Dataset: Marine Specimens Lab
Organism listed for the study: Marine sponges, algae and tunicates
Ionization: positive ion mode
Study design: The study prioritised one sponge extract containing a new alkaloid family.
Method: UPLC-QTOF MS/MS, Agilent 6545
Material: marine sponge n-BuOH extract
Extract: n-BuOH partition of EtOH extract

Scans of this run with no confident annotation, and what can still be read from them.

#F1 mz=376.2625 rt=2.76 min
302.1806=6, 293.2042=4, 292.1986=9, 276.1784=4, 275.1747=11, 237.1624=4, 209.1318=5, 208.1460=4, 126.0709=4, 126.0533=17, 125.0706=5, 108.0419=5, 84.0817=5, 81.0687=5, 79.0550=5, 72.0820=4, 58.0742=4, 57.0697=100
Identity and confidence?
Fragments with one fitting formula: 79.0550 C6H7+, 57.0697 C4H9+.

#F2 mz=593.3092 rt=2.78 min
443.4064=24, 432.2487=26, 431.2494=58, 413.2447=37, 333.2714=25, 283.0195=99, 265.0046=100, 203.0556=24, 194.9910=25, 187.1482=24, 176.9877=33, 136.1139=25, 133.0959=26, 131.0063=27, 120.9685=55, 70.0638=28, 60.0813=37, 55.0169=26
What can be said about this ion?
Precursor loses C6H12O6 to 413.2447. Fragments with one fitting formula: 133.0959 C5H13N2O2+, 70.0638 C4H8N+, 60.0813 C3H10N+, 55.0169 C3H3O+. Possible markers: 70.0638 (proline immonium).

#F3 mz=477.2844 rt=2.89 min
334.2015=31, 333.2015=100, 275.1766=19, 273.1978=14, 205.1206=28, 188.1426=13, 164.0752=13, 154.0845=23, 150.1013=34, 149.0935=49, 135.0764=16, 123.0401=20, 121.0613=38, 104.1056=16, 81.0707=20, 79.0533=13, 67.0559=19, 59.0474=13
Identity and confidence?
Fragments with one fitting formula: 104.1056 C5H14NO+, 81.0707 C6H9+. Possible markers: 104.1056 (choline).

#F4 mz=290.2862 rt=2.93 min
219.1485=9, 159.0618=8, 152.9116=8, 130.0746=7, 112.1110=12 C7H14N+, 105.0666=12, 94.9970=13, 93.0703=9 C7H9+, 81.0554=7, 79.0537=11 C6H7+, 70.0737=9, 69.0693=100 C5H9+, 67.0551=7 C5H7+, 61.0080=7, 57.0355=9, 56.0490=10 C3H6N+, 55.0555=10 C4H7+, 53.0373=19 C4H5+
What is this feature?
Best ion formula, uncertain: C20H36N+. This scan alone may not settle the call.

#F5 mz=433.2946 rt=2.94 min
416.2827=8, 415.2757=15, 355.2496=7 C20H35O5+ (C6H6 lost), 220.0414=8, 175.1375=7, 146.0945=7, 145.0981=11, 137.0453=100 C4H9O5+, 109.1020=12 C8H13+, 108.0897=9, 93.0708=16 C7H9+, 82.0557=13, 81.0726=18, 79.0526=11, 73.0525=8, 69.0717=16, 57.0342=8 C3H5O+, 55.0538=9 C4H7+
What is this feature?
Best ion formula, uncertain: C26H41O5+. This spectrum alone may not be enough to confirm it.

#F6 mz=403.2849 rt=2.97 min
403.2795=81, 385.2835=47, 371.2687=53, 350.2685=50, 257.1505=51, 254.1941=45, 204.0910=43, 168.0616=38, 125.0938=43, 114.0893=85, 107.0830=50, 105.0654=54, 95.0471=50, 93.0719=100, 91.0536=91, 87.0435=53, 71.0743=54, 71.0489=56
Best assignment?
Fragments with one fitting formula: 87.0435 C4H7O2+.

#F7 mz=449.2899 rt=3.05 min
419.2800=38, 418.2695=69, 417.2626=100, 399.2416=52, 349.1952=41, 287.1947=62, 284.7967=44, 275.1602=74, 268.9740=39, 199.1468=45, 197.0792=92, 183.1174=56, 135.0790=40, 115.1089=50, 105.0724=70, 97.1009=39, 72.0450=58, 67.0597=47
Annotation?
Precursor loses CH2O to 419.2800, CH4O to 417.2626. Fragments with one fitting formula: 97.1009 C7H13+, 72.0450 C3H6NO+.

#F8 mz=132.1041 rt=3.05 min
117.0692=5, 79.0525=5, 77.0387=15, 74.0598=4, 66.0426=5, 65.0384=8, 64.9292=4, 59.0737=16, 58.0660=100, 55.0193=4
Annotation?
Fragments with one fitting formula: 58.0660 C3H8N+.
